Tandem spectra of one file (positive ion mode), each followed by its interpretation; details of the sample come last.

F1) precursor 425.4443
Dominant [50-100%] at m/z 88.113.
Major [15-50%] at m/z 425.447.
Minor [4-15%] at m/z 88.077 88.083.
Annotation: Candidate ion formulas, none certain: C27H57N2O+ (64% of fragment height). Small ions: 88.113 C5H14N+, 88.077 C4H10NO+. RT = 275 s

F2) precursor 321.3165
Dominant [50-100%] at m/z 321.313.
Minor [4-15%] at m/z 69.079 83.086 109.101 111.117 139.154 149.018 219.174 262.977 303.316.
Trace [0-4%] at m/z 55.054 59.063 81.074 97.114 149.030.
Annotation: Small ions: 111.117 C8H15+, 109.101 C8H13+, 83.086 C6H11+, 55.054 C4H7+. RT = 277 s

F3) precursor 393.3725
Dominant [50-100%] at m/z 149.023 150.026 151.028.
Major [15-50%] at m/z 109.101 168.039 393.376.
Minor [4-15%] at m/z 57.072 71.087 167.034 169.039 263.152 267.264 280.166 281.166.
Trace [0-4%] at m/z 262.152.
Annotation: The ion is C26H49O2+. This ion alone may not settle the call. Much of the strong signal is not assigned to this ion. RT = 277 s

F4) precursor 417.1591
Dominant [50-100%] at m/z 417.159 [precursor].
Minor [4-15%] at m/z 147.117 [C11H15+] 215.143 [C15H19O+] 223.052 [C11H12O3P+] 229.002 [C5H11O6P2+] 271.206 279.114 [C15H20O3P+] 305.033 [C11H15O6P2+] 335.177 [C19H28O3P+ loss of H3O3P] 361.097 [C15H23O6P2+ loss of C4H8].
Trace [0-4%] at m/z 57.073 83.050 [C5H7O+] 147.020 [C5H8O3P+] 159.080 [C11H11O+] 161.132 [C12H17+] 165.031 193.041 205.041 210.993 213.163 [C16H21+] 241.063 243.174 [C17H23O+].
Annotation: Tentatively CC(C)(C)c1ccc(OP2OCC3(COP(O)OC3)CO2)c(C(C)(C)C)c1 (C19H30O6P2, [M+H]+). RT = 278 s.
Ranked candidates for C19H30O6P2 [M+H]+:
CC(C)(C)c1ccc(OP2OCC3(COP(O)OC3)CO2)c(C(C)(C)C)c1, p=0.53
none of these, p=0.47

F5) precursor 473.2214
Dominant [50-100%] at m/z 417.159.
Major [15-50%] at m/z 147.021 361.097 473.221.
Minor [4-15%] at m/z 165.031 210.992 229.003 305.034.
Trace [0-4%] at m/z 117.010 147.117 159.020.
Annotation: Candidate ion formulas, none certain: C23H39O6P2+ (95% of fragment height). Mass differences fit C4H8 to 417.159. RT = 278 s

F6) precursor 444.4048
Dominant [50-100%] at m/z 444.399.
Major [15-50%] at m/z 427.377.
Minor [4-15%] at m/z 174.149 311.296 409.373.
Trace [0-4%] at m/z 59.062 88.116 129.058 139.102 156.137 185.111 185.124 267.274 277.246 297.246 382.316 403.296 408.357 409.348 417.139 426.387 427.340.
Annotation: Candidate ion formulas, none certain: C26H54NO4+ (36% of fragment height). If C26H54NO4+: assigned ions: 427.377 C26H51O4+, 311.296 C20H39O2+, 174.149 C9H20NO2+. Mass differences fit NH3 to 427.377. RT = 280 s

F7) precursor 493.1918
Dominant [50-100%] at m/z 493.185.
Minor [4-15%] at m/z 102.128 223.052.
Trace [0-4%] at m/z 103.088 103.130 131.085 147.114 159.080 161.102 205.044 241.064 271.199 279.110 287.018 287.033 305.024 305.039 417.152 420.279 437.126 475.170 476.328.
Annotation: Small ions: 131.085 C10H11+, 103.088 C4H11N2O+, 102.128 C6H16N+. RT = 280 s

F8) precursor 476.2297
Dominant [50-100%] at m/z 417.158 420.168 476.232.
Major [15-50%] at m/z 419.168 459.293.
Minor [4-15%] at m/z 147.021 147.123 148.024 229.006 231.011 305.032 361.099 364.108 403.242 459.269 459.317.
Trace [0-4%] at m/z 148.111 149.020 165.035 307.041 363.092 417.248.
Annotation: Mass differences fit C4H8 to 420.168, C3H9N to 417.158. Small ions: 147.123 C5H15N4O+. RT = 282 s

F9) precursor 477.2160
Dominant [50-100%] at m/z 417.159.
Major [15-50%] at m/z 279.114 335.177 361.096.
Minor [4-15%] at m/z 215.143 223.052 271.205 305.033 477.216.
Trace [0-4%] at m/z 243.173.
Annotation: Candidate ion formulas, none certain: C31H29N2O3+ (89% of fragment height). RT = 282 s

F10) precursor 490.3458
Dominant [50-100%] at m/z 473.316 [C29H46O3P+ loss of NH3].
Major [15-50%] at m/z 361.193 [C21H30O3P+] 417.257 [C25H38O3P+ loss of C4H11N].
Minor [4-15%] at m/z 305.130 [C17H22O3P+] 490.341 [precursor].
Trace [0-4%] at m/z 249.066.
Annotation: Best ion formula, uncertain: C29H49NO3P+. Likely class: Benzene and substituted derivatives. RT = 282 s.
Ranked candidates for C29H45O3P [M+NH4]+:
bis(2,4-ditert-butylphenyl) methyl phosphite, COP(Oc1ccc(C(C)(C)C)cc1C(C)(C)C)Oc1ccc(C(C)(C)C)cc1C(C)(C)C, p=0.30
CC(C)(C)c1ccc(OP(C)(=O)Oc2ccc(C(C)(C)C)cc2C(C)(C)C)c(C(C)(C)C)c1, p=0.11
none of these, p=0.59

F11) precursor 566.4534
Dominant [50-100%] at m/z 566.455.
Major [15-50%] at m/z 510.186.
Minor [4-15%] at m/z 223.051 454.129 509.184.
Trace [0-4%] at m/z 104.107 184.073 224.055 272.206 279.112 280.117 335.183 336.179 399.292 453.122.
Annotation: Best ion formula, uncertain: C30H65NO6P+. RT = 283 s

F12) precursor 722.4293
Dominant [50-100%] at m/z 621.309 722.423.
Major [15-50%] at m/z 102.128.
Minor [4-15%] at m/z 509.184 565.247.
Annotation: Candidate ion formulas, none certain: C35H64NO14+ (91% of fragment height). Small ions: 102.128 C6H16N+. RT = 283 s

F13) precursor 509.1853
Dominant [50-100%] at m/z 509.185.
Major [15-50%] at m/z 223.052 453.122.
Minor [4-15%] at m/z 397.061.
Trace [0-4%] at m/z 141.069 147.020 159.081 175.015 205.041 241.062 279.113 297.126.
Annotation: Reads as metal adduct ion. RT = 284 s

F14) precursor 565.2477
Dominant [50-100%] at m/z 509.184 [C25H35O7P2+ loss of C4H8] 565.247 [precursor].
Major [15-50%] at m/z 453.122 [C21H27O7P2+].
Minor [4-15%] at m/z 223.051 [C11H12O3P+] 271.205 [C19H27O+] 279.114 [C15H20O3P+] 335.177.
Trace [0-4%] at m/z 215.142 [C15H19O+] 397.058 [C17H19O7P2+].
Annotation: Best ion formula, uncertain: C29H43O7P2+. RT = 285 s

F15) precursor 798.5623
Dominant [50-100%] at m/z 780.552 [C44H79NO8P+ loss of H2O] 798.560 [precursor].
Major [15-50%] at m/z 184.072 [C5H15NO4P+].
Annotation: Ion C44H81NO9P+, likely [M+H]+ of C44H80NO9P; structure open. Likely class: Glycerophospholipids. RT = 286 s

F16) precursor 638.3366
Dominant [50-100%] at m/z 621.309 [C33H51O7P2+ loss of NH3].
Major [15-50%] at m/z 509.184 [C25H35O7P2+] 565.246 [C29H43O7P2+ loss of C4H11N].
Minor [4-15%] at m/z 215.143 [C15H19O+] 223.052 [C11H12O3P+] 271.206 [C19H27O+] 279.115 335.177 453.122 [C21H27O7P2+] 622.750 622.947 623.134 638.335 [precursor].
Trace [0-4%] at m/z 397.061 619.333 622.356 623.320.
Annotation: Best ion formula, uncertain: C33H54NO7P2+. RT = 290 s.
Ranked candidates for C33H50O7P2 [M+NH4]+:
CC(C)(C)c1ccc(OP2OCC3(CO2)COP(=O)(Oc2ccc(C(C)(C)C)cc2C(C)(C)C)OC3)c(C(C)(C)C)c1, p=0.39
none of these, p=0.61

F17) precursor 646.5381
Dominant [50-100%] at m/z 353.248 [C24H33O2+] 371.258 389.269 [C24H37O4+] 646.541 [precursor].
Major [15-50%] at m/z 629.510 [C40H69O5+ loss of NH3].
Minor [4-15%] at m/z 253.195 [C19H25+] 271.205 [C19H27O+] 307.243 [C23H31+] 325.253 [C23H33O+] 335.237 [C24H31O+] 611.504 [C40H67O4+ loss of H2O + NH3].
Trace [0-4%] at m/z 254.204.
Annotation: Best ion formula, uncertain: C40H72NO5+. RT = 294 s

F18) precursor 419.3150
Dominant [50-100%] at m/z 149.023 [C8H5O3+] 419.315 [precursor].
Major [15-50%] at m/z 275.165 [C17H23O3+].
Minor [4-15%] at m/z 57.073 71.087 85.103 127.149 [C9H19+] 293.174 [C17H25O4+].
Trace [0-4%] at m/z 167.032.
Annotation: [M+H]+ of C26H42O4; probably Diisononyl phthalate, CC(C)CCCCCCOC(=O)c1ccccc1C(=O)OCCCCCCC(C)C or a near isomer. Likely class: Benzene and substituted derivatives. RT = 295 s.
Ranked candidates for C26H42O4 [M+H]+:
Diisononyl phthalate, CC(C)CCCCCCOC(=O)c1ccccc1C(=O)OCCCCCCC(C)C, p=0.76
Bis(3,5,5-trimethylhexyl) phthalate, CC(CCOC(=O)c1ccccc1C(=O)OCCC(C)CC(C)(C)C)CC(C)(C)C, p=0.08
none of these, p=0.16

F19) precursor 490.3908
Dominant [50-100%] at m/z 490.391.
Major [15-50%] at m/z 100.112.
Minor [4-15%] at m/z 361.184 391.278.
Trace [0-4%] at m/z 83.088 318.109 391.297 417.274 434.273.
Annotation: Candidate ion formulas, none certain: C30H52NO4+ (41% of fragment height). Small ions: 100.112 C6H14N+. RT = 303 s

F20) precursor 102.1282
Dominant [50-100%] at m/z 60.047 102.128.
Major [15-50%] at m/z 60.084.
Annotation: Best ion formula, uncertain: C6H16N+. Much of the strong signal is not assigned to this ion. RT = 305 s

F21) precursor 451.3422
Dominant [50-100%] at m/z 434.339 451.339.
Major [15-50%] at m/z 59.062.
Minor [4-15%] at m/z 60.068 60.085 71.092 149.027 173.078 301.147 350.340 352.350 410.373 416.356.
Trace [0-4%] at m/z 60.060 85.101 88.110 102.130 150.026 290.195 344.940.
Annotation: Best ion formula, uncertain: C27H47O5+. This ion alone may not settle the call. RT = 306 s

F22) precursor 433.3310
Dominant [50-100%] at m/z 433.330 [precursor].
Major [15-50%] at m/z 149.023 [C8H5O3+].
Minor [4-15%] at m/z 71.087 85.102 127.149 [C9H19+] 141.162 275.164 [C17H23O3+] 289.178 [C18H25O3+] 293.173 [C17H25O4+].
Trace [0-4%] at m/z 57.073 119.086 [C9H11+] 167.035 307.186 416.209.
Annotation: Ion C27H45O4+, likely [M+H]+ of C27H44O4; structure open. Likely class: Benzene and substituted derivatives. RT = 307 s.
Ranked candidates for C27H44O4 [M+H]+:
2-O-decyl 1-O-nonyl benzene-1,2-dicarboxylate, CCCCCCCCCCOC(=O)c1ccccc1C(=O)OCCCCCCCCC, p=0.30
CC(C)CCCCCCCOC(=O)c1ccccc1C(=O)OCCCCCCC(C)C, p=0.03
CC(CCCOC(=O)c1ccccc1C(=O)OCCC(C)CC(C)(C)C)CC(C)(C)C (in silico), p=0.03
none of these, p=0.64

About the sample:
Species: Mus musculus
This injection: material: plasma; time: 16 weeks of age; treatment: high-fat diet plus streptozotocin; strain: C57BL/6
Title: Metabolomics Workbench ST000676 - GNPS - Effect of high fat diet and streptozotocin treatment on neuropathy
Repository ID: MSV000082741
